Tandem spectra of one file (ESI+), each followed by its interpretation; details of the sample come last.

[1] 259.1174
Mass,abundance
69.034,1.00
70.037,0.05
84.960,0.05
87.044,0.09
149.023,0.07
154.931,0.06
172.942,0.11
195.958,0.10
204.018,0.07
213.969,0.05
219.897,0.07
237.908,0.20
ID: Low-mass fragments fit 87.044 C4H7O2+, 69.034 C4H5O+. Ranked ion formulas (unconfirmed): C12H19O6+, score 0.28. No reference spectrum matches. Elutes at 31.9 min.

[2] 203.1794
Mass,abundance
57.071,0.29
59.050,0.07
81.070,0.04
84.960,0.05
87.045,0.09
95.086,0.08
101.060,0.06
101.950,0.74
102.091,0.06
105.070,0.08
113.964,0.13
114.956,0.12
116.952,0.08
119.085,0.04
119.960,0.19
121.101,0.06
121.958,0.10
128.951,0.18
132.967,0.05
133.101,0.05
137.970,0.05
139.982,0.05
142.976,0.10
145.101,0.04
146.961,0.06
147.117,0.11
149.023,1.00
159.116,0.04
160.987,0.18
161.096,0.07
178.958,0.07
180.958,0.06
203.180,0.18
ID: Best ion formula, uncertain: C15H23+. Some main peaks are unassigned, so the spectrum may be mixed. Elutes at 31.8 min.

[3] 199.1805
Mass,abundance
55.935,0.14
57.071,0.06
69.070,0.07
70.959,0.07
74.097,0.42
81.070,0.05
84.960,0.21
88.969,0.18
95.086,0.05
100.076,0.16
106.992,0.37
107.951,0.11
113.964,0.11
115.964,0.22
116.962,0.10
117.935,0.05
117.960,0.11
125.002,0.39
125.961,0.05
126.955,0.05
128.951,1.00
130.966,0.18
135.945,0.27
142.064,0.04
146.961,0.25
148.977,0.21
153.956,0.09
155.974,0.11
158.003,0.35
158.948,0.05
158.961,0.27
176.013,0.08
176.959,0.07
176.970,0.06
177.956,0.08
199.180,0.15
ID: Best ion formula, uncertain: C11H23N2O+. This spectrum alone may not be enough to confirm it. Some main peaks are unassigned, so the spectrum may be mixed. Elutes at 31.9 min.

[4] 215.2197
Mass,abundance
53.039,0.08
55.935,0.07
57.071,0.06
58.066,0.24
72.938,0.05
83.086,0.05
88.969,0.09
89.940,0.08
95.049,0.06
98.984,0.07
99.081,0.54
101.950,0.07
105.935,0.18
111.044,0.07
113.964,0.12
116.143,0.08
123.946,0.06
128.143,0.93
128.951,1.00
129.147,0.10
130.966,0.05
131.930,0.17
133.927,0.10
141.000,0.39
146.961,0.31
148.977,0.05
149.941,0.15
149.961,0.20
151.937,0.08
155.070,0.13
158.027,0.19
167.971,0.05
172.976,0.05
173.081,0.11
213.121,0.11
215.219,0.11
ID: Formula: undetermined. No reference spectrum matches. Elutes at 31.8 min.

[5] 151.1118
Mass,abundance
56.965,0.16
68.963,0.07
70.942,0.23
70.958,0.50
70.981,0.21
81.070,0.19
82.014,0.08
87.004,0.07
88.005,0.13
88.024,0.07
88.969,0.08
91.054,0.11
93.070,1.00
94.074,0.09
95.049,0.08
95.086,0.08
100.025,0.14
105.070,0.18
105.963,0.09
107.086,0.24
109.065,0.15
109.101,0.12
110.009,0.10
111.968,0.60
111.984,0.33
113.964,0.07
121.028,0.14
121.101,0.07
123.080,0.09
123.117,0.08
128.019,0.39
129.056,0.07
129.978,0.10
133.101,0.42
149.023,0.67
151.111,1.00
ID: Composition C10H15O+; not identified further. Elutes at 31.8 min.

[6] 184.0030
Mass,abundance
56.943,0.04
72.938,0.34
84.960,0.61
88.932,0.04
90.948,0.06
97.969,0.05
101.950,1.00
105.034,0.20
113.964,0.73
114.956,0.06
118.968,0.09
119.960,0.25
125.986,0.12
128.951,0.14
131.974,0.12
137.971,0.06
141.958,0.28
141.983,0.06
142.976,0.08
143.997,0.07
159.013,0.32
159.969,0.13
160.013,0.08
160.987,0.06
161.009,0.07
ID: Likely inorganic or metal-containing ion. (p = 0.80). Elutes at 31.8 min.

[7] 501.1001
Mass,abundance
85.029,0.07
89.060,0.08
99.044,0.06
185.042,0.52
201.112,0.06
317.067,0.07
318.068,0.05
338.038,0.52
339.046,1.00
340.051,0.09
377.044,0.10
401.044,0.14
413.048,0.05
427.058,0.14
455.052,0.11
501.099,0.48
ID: Composition C22H22NaO12+; not identified further. Elutes at 32.0 min.

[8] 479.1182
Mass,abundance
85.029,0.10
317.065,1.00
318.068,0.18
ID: Composition C22H23O12+; not identified further. Elutes at 31.8 min.

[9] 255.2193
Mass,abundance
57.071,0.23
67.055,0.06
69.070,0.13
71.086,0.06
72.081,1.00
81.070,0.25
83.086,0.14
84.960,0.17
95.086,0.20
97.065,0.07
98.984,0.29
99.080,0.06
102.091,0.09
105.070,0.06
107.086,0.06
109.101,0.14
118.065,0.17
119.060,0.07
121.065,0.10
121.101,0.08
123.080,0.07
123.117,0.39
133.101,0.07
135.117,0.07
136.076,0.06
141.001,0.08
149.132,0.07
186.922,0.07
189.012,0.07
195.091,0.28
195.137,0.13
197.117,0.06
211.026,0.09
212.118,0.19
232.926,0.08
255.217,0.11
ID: Low-mass fragments fit 102.091 C5H12NO+, 72.081 C4H10N+. Formula: undetermined. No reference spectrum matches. Elutes at 31.9 min.

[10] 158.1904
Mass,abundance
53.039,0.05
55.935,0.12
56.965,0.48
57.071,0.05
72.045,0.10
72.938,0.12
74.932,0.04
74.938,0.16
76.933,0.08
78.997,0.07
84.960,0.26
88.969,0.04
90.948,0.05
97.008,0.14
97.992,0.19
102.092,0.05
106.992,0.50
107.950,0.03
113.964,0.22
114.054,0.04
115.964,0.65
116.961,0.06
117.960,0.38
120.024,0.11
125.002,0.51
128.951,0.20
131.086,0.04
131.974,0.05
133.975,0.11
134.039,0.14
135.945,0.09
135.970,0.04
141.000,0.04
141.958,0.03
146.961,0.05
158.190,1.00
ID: Best ion formula, uncertain: C10H24N+. Some main peaks are unassigned, so the spectrum may be mixed. Elutes at 31.9 min.

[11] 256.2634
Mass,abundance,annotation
55.055,0.07,C4H7+
57.034,0.07,C3H5O+
57.070,0.15,C4H9+
67.055,0.09,C5H7+
69.070,0.15,C5H9+
71.086,0.13,C5H11+
72.081,0.48,C4H10N+
81.070,0.26,C6H9+
83.086,0.12,C6H11+
84.960,0.18,
85.065,0.08,C5H9O+
88.076,0.10,C4H10NO+
93.070,0.09,C7H9+
95.086,0.18,C7H11+
97.102,0.09,C7H13+
98.984,0.15,
99.081,0.07,C6H11O+
102.092,0.15,C5H12NO+
109.101,0.13,C8H13+
113.963,0.07,
116.107,0.06,C6H14NO+
121.101,0.08,C9H13+
123.117,0.18,C9H15+
128.950,0.09,
133.101,0.07,
135.117,0.06,C10H15+
139.075,0.10,
141.000,0.07,
171.067,0.13,
195.091,0.23,
195.138,0.20,
211.026,0.15,
230.247,0.07,C14H32NO+ loss of C2H2
232.926,0.18,
234.989,0.07,
256.263,1.00,C16H34NO+ (precursor)
ID: Ion C16H34NO+, likely [M+H]+ of C16H33NO; structure open. (p = 0.82). Elutes at 32.0 min.

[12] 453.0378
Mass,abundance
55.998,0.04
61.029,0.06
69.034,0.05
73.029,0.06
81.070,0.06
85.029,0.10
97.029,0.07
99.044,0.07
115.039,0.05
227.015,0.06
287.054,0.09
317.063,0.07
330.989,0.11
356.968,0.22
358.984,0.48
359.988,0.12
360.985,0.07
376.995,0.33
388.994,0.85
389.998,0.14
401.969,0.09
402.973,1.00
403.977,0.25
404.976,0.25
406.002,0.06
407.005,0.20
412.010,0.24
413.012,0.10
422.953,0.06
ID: Low-mass fragments fit 99.044 C5H7O2+, 97.029 C5H5O2+, 85.029 C4H5O2+, 81.070 C6H9+, 73.029 C3H5O2+, 69.034 C4H5O+, 61.029 C2H5O2+. Formula: undetermined. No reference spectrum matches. Elutes at 31.9 min.

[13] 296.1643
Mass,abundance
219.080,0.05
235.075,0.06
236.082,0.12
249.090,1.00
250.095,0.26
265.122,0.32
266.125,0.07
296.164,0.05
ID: Composition C19H22NO2+; not identified further. Some main peaks are unassigned, so the spectrum may be mixed. Elutes at 32.0 min.

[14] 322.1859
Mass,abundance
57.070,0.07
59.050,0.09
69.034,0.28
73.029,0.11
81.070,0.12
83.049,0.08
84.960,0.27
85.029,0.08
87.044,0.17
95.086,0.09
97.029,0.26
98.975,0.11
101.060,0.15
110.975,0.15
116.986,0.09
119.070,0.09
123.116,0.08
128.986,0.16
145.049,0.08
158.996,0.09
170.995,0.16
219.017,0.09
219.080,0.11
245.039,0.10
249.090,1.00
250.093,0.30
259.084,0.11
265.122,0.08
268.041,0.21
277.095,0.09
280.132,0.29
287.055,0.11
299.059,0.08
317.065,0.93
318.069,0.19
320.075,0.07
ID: Best ion formula, uncertain: C14H28NO7+. This spectrum alone may not be enough to confirm it. Some main peaks are unassigned, so the spectrum may be mixed. Elutes at 31.9 min.

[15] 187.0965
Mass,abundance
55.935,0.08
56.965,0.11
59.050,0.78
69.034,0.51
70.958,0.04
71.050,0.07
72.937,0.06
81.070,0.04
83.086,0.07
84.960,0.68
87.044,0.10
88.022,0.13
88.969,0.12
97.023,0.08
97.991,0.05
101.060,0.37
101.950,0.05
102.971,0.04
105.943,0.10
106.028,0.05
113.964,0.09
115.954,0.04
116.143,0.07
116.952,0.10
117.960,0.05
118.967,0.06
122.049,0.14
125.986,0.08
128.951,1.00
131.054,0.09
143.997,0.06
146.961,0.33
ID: Best ion formula, uncertain: C9H15O4+. Some main peaks are unassigned, so the spectrum may be mixed. Elutes at 31.9 min.

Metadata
Species: Nelumbo nucifera
MS platform: Q Exactive
Study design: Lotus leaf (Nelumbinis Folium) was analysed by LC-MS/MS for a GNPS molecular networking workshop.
This injection: method: Q Exactive; material: leaf
Data set: Workshop molecular network
Tags: Lotus leaf (Nelumbinis Folium), GNPS
